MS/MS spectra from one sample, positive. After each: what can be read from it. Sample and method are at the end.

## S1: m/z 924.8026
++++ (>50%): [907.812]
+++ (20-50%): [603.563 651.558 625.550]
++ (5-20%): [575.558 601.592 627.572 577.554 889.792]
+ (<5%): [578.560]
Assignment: Fragments: 651.558 C40H75O6+, 627.572 C42H75O3+, 601.592 C41H77O2+, 575.558 C42H71+. Composition C59H106NO6+; not identified further. Observed at 1653 s.

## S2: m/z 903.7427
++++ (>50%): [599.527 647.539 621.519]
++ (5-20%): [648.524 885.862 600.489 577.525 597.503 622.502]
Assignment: Ion C57H100NaO6+, likely [M+Na]+ of C57H100O6; structure open. Class: Glycerolipids. A better scan would help confirm this. (p = 0.90). Observed at 1658 s.

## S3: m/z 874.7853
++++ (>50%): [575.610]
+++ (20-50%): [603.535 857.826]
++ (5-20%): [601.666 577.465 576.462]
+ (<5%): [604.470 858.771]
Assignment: Fragment formulas: 603.535 C39H71O4+, 601.666 C43H85+, 576.462 C35H62NO5+. Tentative composition C55H104NO6+. Observed at 1660 s.

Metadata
Organism or sample type: Homo sapiens
Mass spectrometer: LTQ Velos ETD
Method: LC-MS/MS lipidomics, positive mode
Material: blood plasma
Project: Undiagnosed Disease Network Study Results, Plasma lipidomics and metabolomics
